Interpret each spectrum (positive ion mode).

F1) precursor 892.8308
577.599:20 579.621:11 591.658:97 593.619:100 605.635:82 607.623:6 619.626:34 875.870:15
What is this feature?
The ion is C56H110NO6+. A better scan would help confirm this. tR 1758 s.

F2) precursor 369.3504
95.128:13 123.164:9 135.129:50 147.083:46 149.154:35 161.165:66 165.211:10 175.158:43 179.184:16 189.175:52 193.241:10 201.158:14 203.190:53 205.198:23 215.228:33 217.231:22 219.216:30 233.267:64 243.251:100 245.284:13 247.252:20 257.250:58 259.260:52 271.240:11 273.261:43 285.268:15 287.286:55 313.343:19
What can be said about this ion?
The ion is C27H45+. A better scan would help confirm this. Some main peaks are unassigned, so the spectrum may be mixed. tR 1777 s.

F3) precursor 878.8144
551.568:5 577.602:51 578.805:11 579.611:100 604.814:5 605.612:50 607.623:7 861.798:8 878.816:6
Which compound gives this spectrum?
The ion is C55H108NO6+. A better scan would help confirm this. tR 1751 s.

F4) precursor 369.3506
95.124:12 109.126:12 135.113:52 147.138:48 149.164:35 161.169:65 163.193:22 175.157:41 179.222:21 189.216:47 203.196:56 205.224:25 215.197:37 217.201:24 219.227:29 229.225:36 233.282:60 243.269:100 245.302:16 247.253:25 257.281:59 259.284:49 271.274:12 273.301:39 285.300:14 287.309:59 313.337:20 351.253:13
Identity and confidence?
The ion is C27H45+. A better scan would help confirm this. Some main peaks are unassigned, so the spectrum may be mixed. tR 1749 s.

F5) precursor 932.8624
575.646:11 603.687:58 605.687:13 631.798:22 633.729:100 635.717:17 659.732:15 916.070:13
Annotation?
The ion is C59H114NO6+. A better scan would help confirm this. tR 1782 s.

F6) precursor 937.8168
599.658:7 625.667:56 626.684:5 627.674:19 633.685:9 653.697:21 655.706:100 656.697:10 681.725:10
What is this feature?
Likely formula C59H110O6 ([M+Na]+, ion C59H110NaO6+). A better scan would help confirm this. Confidence 0.87. tR 1778 s.
Peak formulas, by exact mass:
  653.697 C47H89+

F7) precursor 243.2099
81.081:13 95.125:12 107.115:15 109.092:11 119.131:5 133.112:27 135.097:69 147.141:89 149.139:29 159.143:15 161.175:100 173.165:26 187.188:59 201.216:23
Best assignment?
The ion is C18H27+. A better scan would help confirm this. Some main peaks are unassigned, so the spectrum may be mixed. tR 1768 s.

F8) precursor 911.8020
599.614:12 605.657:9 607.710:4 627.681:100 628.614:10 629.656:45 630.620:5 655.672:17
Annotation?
Likely formula C57H108O6 ([M+Na]+, ion C57H108NaO6+). Class: Glycerolipids. A better scan would help confirm this. Confidence 0.81. tR 1778 s.
Peak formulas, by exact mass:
  599.614 C42H79O+
  605.657 C42H85O+
  627.681 C45H87+
  629.656 C42H86NaO+

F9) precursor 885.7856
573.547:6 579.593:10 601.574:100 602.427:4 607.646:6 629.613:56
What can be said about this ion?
Likely formula C55H106O6 ([M+Na]+, ion C55H106NaO6+). Class: Glycerolipids. A better scan would help confirm this. Confidence 0.92. tR 1781 s.
Peak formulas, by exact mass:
  573.547 C35H73O5+
  601.574 C37H77O5+

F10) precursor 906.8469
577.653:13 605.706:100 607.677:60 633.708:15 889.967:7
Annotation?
Best ion formula, uncertain: C57H112NO6+. A better scan would help confirm this. tR 1785 s.

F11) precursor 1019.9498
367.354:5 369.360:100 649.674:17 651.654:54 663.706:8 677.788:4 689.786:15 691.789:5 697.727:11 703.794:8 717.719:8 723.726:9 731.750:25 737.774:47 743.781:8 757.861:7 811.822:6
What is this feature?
Best ion formula, uncertain: C72H123O2+. A better scan would help confirm this. Some main peaks are unassigned, so the spectrum may be mixed. tR 1766 s.

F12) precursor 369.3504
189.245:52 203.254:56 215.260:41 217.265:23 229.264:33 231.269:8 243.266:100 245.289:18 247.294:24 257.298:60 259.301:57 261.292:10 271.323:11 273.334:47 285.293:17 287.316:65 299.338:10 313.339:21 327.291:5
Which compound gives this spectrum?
The ion is C27H45+. A better scan would help confirm this. Some main peaks are unassigned, so the spectrum may be mixed. tR 1758 s.

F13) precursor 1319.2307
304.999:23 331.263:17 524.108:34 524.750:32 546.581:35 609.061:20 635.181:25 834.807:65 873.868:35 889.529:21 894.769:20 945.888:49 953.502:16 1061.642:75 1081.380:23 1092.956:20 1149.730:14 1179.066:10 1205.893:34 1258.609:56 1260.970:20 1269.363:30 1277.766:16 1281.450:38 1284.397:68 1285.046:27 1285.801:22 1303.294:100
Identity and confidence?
The ion is C90H160NO4+. Another ion of the same compound would help confirm this. Some main peaks are unassigned, so the spectrum may be mixed. tR 1768 s.

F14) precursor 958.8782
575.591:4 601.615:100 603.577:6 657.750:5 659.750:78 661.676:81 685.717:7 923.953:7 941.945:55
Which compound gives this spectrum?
Best ion formula, uncertain: C61H116NO6+. A better scan would help confirm this. tR 1783 s.

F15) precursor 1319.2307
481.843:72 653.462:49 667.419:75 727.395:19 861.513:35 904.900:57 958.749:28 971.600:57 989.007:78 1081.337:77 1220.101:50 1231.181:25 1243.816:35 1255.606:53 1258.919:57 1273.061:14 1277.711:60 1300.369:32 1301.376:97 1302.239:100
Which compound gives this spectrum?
Best ion formula, uncertain: C90H160NO4+. Another ion of the same compound would help confirm this. tR 1765 s.

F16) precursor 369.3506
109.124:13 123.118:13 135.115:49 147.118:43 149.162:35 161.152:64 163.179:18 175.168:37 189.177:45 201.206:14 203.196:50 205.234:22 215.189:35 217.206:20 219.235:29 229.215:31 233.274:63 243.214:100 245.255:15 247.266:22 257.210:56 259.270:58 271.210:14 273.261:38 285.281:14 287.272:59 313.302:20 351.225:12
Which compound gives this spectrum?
Best ion formula, uncertain: C27H45+. A better scan would help confirm this. Some main peaks are unassigned, so the spectrum may be mixed. tR 1786 s.

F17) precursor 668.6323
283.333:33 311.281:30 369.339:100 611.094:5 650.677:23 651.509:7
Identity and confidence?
The ion is C45H82NO2+. Class: Steroids and steroid derivatives. A better scan would help confirm this. Confidence 0.98. tR 1763 s.
Peak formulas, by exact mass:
  369.339 C26H43N+•

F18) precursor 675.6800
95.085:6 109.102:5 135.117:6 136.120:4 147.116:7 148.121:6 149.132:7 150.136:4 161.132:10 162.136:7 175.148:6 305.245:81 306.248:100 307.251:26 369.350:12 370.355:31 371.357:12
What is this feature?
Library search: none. Formula: undetermined. By mass alone: 161.132 C12H17+, 149.132 C11H17+, 147.116 C11H15+, 135.117 C10H15+, 109.102 C8H13+, 95.085 C7H11+. tR 1764 s.

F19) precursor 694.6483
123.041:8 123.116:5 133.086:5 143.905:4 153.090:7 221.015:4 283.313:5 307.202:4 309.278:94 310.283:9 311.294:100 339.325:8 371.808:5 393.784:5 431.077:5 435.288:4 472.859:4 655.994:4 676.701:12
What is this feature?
Likely formula C47H80O2 ([M+NH4]+, ion C47H84NO2+). A better scan would help confirm this. Confidence 0.71. tR 1755 s.
Peak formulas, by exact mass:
  123.116 C9H15+
  153.090 C9H13O2+
  309.278 C20H37O2+
  311.294 C20H39O2+
  339.325 C22H43O2+
Structure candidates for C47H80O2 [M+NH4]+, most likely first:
  CCC=CCC=CCC=CCCCCCCCC(=O)OC1CCC2(C)C(CCC3C2CCC2(C)C(C(C)CCC(CC)C(C)C)CCC32)C1, p=0.15
  CCCCCCCCCC=CCCCCCCCC(=O)OC1CCC2(C)C(=CCC3C2CCC2(C)C(C(C)C=CC(C)C(C)C)CCC32)C1, p=0.06
  CCCCCCC=CC=CCCCCCCCC(=O)OC1CCC2(C)C(=CCC3C2CCC2(C)C(C(C)CCC(CC)C(C)C)CCC32)C1, p=0.03
  something else, p=0.76

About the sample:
Instrument: LTQ Velos ETD
Run type: pooled QC
Method: LC-MS/MS lipidomics positive mode
Data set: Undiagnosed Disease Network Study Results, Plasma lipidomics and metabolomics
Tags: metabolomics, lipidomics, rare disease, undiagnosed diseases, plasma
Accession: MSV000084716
